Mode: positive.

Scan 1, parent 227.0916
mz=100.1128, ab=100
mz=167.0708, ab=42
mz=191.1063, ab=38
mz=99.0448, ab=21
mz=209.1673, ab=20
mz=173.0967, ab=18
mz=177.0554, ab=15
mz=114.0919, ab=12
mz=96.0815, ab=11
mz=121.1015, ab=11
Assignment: Tentative composition C11H15O5+. Another ion of the same compound would help confirm this. Observed at 689 s.

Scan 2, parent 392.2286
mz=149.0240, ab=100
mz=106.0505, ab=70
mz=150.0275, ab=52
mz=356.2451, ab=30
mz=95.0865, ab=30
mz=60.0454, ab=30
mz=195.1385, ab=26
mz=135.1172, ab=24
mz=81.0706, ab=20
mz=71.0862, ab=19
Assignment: Tentative composition C18H34NO8+. Estimated probability 0.84. Observed at 649 s.
Peak formulas, by exact mass: 195.1385 C12H19O2+; 149.0240 C8H5O3+; 135.1172 C10H15+; 95.0865 C7H11+; 81.0706 C6H9+; 71.0862 C5H11+

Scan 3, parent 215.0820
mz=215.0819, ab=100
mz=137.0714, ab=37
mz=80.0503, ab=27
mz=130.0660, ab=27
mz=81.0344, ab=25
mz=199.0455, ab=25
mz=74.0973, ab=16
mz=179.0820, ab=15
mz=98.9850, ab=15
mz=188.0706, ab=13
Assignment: Composition C12H11N2O2+; not identified further. Observed at 708 s.

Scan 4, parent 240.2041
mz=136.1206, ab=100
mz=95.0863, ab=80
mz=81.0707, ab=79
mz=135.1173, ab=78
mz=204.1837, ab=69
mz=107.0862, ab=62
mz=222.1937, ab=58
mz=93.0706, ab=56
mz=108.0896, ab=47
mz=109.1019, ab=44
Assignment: Composition C15H27O2+; not identified further. The selected precursor is its M+1 isotope peak. Estimated probability 0.98. Observed at 688 s.

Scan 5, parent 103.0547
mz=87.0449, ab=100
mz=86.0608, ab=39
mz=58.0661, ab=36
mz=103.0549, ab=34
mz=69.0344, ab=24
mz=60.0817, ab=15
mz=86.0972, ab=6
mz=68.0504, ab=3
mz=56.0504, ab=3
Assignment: Tentative composition C8H7+. Possibly formed in the source. Some main peaks are unassigned, so the spectrum may be mixed. Observed at 698 s.

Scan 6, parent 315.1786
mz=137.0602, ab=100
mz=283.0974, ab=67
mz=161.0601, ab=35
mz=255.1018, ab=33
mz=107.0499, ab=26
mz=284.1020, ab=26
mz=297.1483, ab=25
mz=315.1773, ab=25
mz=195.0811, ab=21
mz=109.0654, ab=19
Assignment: Tentative composition C14H28NaO6+. Another ion of the same compound would help confirm this. Observed at 626 s.

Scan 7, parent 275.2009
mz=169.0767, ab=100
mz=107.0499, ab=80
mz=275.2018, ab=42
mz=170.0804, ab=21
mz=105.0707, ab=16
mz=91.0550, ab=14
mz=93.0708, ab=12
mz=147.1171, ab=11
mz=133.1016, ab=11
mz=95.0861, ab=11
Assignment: Composition C18H27O2+; not identified further. Estimated probability 0.99. Observed at 661 s.
Peak formulas, by exact mass: 275.2018 precursor; 147.1171 C11H15+; 133.1016 C10H13+; 107.0499 C7H7O+; 105.0707 C8H9+; 95.0861 C7H11+; 93.0708 C7H9+; 91.0550 C7H7+

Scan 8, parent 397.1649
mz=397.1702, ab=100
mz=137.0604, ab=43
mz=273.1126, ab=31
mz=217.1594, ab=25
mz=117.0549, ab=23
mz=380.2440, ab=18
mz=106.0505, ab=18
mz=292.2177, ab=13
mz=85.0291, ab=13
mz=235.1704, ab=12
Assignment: Fragments with one fitting formula: 117.0549 C5H9O3+, 106.0505 C3H8NO3+, 85.0291 C4H5O2+. Ranked ion formulas (unconfirmed): C15H29N2O8S+, score 0.08. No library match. Observed at 710 s.

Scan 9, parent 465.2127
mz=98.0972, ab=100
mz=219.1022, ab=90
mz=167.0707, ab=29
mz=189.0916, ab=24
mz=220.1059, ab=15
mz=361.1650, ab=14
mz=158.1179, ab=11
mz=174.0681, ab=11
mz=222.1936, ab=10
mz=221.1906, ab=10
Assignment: C24H33O9+; most likely C24H32O9 as [M+H]+. No structure assigned. Estimated probability 0.95. Observed at 684 s.
Peak formulas, by exact mass: 221.1906 C15H25O+; 219.1022 C13H15O3+; 189.0916 C12H13O2+; 174.0681 C11H10O2+•; 167.0707 C9H11O3+

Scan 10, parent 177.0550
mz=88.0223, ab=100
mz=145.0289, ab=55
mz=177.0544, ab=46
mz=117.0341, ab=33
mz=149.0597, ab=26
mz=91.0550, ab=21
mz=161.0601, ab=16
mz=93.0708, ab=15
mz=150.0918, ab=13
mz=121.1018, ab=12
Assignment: C10H9O3+; most likely C10H8O3 as [M+H]+. No structure assigned. Estimated probability 0.77. Observed at 614 s.
Peak formulas, by exact mass: 177.0544 precursor; 149.0597 C9H9O2+ loss of CO; 145.0289 C9H5O2+ loss of CH4O; 117.0341 C8H5O+ loss of C2H4O2; 93.0708 C7H9+ loss of C3O3; 91.0550 C7H7+ loss of C3H2O3

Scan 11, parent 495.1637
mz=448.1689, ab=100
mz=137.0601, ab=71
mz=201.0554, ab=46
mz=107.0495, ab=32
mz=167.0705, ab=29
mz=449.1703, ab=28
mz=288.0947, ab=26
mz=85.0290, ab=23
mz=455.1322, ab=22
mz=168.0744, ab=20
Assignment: Fragments with one fitting formula: 107.0495 C7H7O+, 85.0290 C4H5O2+. No confident formula. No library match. Observed at 719 s.

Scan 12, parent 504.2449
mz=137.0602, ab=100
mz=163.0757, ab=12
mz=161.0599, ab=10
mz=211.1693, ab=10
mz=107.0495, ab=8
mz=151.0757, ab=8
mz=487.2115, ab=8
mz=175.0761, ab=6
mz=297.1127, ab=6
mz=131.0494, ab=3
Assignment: C23H38NO11+; most likely C23H34O11 as [M+NH4]+. No structure assigned. Estimated probability 0.79. Observed at 715 s.
Peak formulas, by exact mass: 175.0761 C11H11O2+; 163.0757 C10H11O2+; 161.0599 C10H9O2+; 151.0757 C9H11O2+; 137.0602 C8H9O2+; 107.0495 C7H7O+

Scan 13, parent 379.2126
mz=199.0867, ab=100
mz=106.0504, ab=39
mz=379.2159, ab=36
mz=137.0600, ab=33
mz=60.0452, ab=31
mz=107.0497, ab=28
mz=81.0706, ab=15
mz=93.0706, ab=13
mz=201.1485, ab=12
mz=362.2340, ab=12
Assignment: Tentative composition C21H31O6+. This scan alone may not settle the call. Observed at 630 s.

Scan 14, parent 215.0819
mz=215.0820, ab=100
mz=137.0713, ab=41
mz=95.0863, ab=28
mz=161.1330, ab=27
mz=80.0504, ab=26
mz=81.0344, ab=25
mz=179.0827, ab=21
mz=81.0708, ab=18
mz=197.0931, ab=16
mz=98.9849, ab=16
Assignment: Composition C12H11N2O2+; not identified further. Observed at 757 s.

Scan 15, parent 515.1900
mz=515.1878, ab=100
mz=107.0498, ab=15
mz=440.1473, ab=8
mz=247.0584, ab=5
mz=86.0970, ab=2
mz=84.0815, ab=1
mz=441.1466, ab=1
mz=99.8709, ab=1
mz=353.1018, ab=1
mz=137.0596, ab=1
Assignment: Fragments with one fitting formula: 107.0498 C7H7O+, 86.0970 C5H12N+, 84.0815 C5H10N+. No confident formula. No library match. Observed at 755 s.

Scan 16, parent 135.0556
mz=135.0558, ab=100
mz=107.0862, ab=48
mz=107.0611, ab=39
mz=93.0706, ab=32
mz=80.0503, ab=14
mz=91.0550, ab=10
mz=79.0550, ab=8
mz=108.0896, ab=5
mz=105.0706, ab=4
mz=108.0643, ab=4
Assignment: C7H7N2O+; most likely C7H6N2O as [M+H]+. No structure assigned. Observed at 751 s.

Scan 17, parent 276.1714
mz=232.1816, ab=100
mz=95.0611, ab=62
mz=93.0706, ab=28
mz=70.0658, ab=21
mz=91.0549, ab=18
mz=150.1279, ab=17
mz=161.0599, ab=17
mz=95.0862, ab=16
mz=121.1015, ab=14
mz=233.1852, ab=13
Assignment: Composition C15H22N3O2+; not identified further. This scan alone may not settle the call. Estimated probability 0.93. Observed at 718 s.
Candidates for C15H21N3O2 [M+H]+, with the chance of each: CCCCCc1cccn1C(Cc1cnc[nH]1)C(=O)O (in silico) 0.10; not listed 0.90
Peak formulas, by exact mass: 232.1816 C14H22N3+ loss of CO2; 161.0599 C10H9O2+; 150.1279 C10H16N+; 121.1015 C9H13+; 95.0862 C7H11+; 95.0611 C5H7N2+; 93.0706 C7H9+; 91.0549 C7H7+; 70.0658 C4H8N+

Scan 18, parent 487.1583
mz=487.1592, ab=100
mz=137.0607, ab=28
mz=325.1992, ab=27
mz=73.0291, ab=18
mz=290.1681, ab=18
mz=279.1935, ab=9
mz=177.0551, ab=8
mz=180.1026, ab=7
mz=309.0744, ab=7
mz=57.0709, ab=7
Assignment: Fragments with one fitting formula: 137.0607 C8H9O2+, 73.0291 C3H5O2+. No confident formula. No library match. Observed at 722 s.

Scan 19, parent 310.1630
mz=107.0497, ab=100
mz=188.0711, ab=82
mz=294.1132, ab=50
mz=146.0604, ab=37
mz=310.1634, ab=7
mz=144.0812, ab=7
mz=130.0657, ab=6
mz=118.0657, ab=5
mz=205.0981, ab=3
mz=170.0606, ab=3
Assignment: Fragments with one fitting formula: 144.0812 C10H10N+, 130.0657 C9H8N+, 107.0497 C7H7O+. No confident formula. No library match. Observed at 675 s.

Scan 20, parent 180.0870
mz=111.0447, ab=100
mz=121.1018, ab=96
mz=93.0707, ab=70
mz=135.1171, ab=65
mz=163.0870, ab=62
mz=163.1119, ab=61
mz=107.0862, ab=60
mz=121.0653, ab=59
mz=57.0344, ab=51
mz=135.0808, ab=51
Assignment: Tentative composition C6H14NO5+. Possibly formed in the source. Some main peaks are unassigned, so the spectrum may be mixed. Observed at 629 s.

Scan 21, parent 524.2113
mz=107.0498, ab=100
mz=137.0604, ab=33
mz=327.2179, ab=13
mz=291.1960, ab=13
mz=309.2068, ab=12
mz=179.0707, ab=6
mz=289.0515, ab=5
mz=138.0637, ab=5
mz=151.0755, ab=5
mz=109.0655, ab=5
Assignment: Fragments with one fitting formula: 137.0604 C8H9O2+, 107.0498 C7H7O+. No confident formula. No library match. Observed at 698 s.

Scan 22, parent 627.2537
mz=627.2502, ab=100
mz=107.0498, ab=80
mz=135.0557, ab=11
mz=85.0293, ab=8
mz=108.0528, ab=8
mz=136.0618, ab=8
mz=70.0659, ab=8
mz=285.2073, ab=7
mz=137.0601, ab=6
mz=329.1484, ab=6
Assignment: Fragments with one fitting formula: 107.0498 C7H7O+, 85.0293 C4H5O2+, 70.0659 C4H8N+. No confident formula. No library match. Observed at 673 s.

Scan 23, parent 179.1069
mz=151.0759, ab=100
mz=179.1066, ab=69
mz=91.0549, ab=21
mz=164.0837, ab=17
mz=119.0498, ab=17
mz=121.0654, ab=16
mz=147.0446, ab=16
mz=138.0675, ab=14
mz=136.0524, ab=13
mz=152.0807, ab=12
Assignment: C11H15O2+; most likely C11H14O2 as [M+H]+. No structure assigned. Estimated probability 0.71. Observed at 681 s.
Candidates for C11H14O2 [M+H]+, with the chance of each: Methyl isoeugenol, CC=Cc1ccc(OC)c(OC)c1 0.36; not listed 0.64
Peak formulas, by exact mass: 179.1066 precursor; 164.0837 C10H12O2+•; 151.0759 C9H11O2+ loss of C2H4; 138.0675 C8H10O2+•; 136.0524 C8H8O2+•; 121.0654 C8H9O+ loss of C3H6O; 119.0498 C8H7O+ loss of C3H8O; 91.0549 C7H7+ loss of C4H8O2

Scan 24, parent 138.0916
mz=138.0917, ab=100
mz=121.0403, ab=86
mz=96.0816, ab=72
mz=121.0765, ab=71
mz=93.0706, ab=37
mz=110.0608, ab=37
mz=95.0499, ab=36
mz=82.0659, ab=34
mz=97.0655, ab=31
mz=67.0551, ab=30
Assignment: Composition C8H12NO+; not identified further. Estimated probability 1.00. Observed at 733 s.
Peak formulas, by exact mass: 138.0917 precursor; 110.0608 C6H8NO+ loss of C2H4; 97.0655 C6H9O+ loss of C2H3N; 96.0816 C6H10N+ loss of C2H2O; 95.0499 C6H7O+ loss of C2H5N; 93.0706 C7H9+ loss of CH3NO; 82.0659 C5H8N+ loss of C3H4O; 67.0551 C5H7+ loss of C3H5NO

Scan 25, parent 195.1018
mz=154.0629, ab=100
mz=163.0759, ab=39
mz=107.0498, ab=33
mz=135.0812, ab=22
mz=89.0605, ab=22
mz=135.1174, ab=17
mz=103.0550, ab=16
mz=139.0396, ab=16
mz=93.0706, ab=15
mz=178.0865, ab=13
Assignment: [M+H]+ of C11H14O3; probably Methoxyeugenol, C=CCc1cc(OC)c(O)c(OC)c1 or a near isomer. Estimated probability 0.74. Observed at 749 s.
Candidates for C11H14O3 [M+H]+, with the chance of each: Methoxyeugenol, C=CCc1cc(OC)c(O)c(OC)c1 0.18; not listed 0.82
Peak formulas, by exact mass: 163.0759 C10H11O2+ loss of CH4O; 154.0629 C8H10O3+•; 139.0396 C7H7O3+ loss of C4H8; 135.0812 C9H11O+ loss of C2H4O2; 107.0498 C7H7O+ loss of C4H8O2; 103.0550 C8H7+ loss of C3H8O3; 93.0706 C7H9+

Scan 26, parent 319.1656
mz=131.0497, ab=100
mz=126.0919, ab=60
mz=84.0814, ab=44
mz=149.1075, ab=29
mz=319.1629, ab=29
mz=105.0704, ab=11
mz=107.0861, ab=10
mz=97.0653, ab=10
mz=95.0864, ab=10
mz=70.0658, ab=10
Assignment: C17H23N2O4+; most likely C17H22N2O4 as [M+H]+. No structure assigned. Estimated probability 0.83. Observed at 689 s.
Candidates for C17H22N2O4 [M+H]+, with the chance of each: CC(=O)NCCCCC(NC(=O)C=Cc1ccccc1)C(=O)O (in silico) 0.11; CC(=O)NC(CCCCNC(=O)C=Cc1ccccc1)C(=O)O (in silico) 0.08; not listed 0.81
Peak formulas, by exact mass: 149.1075 C9H13N2+; 131.0497 C9H7O+; 126.0919 C7H12NO+; 107.0861 C8H11+; 105.0704 C8H9+; 97.0653 C6H9O+; 95.0864 C7H11+; 84.0814 C5H10N+; 70.0658 C4H8N+

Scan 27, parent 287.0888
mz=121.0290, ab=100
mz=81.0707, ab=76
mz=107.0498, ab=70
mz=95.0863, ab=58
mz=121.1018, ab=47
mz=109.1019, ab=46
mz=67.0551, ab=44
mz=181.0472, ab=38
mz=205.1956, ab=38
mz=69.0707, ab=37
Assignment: Tentative composition C14H16NaO5+. Another ion of the same compound would help confirm this. Estimated probability 0.79. Observed at 756 s.
Peak formulas, by exact mass: 181.0472 C7H10NaO4+; 121.1018 C9H13+; 121.0290 C7H5O2+; 109.1019 C8H13+; 107.0498 C7H7O+; 95.0863 C7H11+; 81.0707 C6H9+; 69.0707 C5H9+; 67.0551 C5H7+

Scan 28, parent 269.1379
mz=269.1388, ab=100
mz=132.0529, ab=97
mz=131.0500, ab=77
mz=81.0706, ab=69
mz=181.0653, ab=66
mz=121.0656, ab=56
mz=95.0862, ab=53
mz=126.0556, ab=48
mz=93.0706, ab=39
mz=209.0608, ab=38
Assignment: Fragments with one fitting formula: 121.0656 C8H9O+, 95.0862 C7H11+, 93.0706 C7H9+, 81.0706 C6H9+. No confident formula. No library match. Observed at 727 s.

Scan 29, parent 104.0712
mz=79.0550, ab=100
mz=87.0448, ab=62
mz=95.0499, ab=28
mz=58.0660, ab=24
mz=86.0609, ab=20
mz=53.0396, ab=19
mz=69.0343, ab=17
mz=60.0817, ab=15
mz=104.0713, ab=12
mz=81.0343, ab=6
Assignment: C4H10NO2+; most likely C4H9NO2 as [M+H]+. No structure assigned. Observed at 685 s.

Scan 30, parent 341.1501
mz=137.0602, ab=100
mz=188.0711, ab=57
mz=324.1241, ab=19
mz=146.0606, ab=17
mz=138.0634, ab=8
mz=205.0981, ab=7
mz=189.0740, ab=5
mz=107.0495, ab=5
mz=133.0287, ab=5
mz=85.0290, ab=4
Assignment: [M+H]+ of C19H20N2O4; probably COc1cc(CNC(Cc2c[nH]c3ccccc23)C(=O)O)ccc1O or a near isomer. Estimated probability 0.82. Observed at 647 s.
Candidates for C19H20N2O4 [M+H]+, with the chance of each: COc1cc(CNC(Cc2c[nH]c3ccccc23)C(=O)O)ccc1O 0.23; not listed 0.77
Peak formulas, by exact mass: 324.1241 C19H18NO4+ loss of NH3; 205.0981 C11H13N2O2+; 188.0711 C11H10NO2+; 146.0606 C9H8NO+; 137.0602 C8H9O2+; 133.0287 C8H5O2+; 107.0495 C7H7O+; 85.0290 C4H5O2+

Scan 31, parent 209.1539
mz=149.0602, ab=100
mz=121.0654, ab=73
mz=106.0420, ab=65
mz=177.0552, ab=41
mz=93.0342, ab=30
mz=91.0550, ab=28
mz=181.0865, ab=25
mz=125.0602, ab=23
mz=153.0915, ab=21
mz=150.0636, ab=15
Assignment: C13H21O2+; most likely C13H20O2 as [M+H]+. No structure assigned. Estimated probability 0.77. Observed at 639 s.
Peak formulas, by exact mass: 153.0915 C9H13O2+ loss of C4H8; 125.0602 C7H9O2+ loss of C6H12; 121.0654 C8H9O+ loss of C5H12O; 106.0420 C7H6O+•; 93.0342 C6H5O+; 91.0550 C7H7+

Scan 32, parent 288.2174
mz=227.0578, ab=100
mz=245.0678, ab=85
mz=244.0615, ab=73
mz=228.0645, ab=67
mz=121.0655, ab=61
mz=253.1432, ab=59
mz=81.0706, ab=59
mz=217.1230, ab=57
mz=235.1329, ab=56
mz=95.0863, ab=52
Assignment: C15H30NO4+; most likely C15H26O4 as [M+NH4]+. No structure assigned. Observed at 637 s.

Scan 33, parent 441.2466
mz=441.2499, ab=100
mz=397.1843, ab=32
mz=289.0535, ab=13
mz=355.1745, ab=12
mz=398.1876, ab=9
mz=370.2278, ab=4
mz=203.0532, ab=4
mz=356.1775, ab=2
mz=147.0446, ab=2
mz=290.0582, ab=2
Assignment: C21H38NaO8+; most likely C21H38O8 as [M+Na]+. No structure assigned. This scan alone may not settle the call. Estimated probability 0.90. Observed at 682 s.
Peak formulas, by exact mass: 441.2499 precursor; 397.1843 C18H30NaO8+ loss of C3H8; 355.1745 C16H28NaO7+ loss of C5H10O; 203.0532 C6H12NaO6+; 147.0446 C9H7O2+

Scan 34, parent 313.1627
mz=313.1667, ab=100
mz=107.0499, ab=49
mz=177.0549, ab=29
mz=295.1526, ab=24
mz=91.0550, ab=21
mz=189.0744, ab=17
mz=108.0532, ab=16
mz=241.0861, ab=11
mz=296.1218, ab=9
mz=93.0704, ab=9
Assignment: Losses from the precursor: H2O to 295.1526. Fragments with one fitting formula: 107.0499 C7H7O+, 93.0704 C7H9+, 91.0550 C7H7+. Possible markers: 91.0550 (benzyl or tropylium). No confident formula. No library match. Observed at 674 s.

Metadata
Organism or sample type: Cyrtopodium glutiniferum
MS platform: Q Exactive Plus
Preparation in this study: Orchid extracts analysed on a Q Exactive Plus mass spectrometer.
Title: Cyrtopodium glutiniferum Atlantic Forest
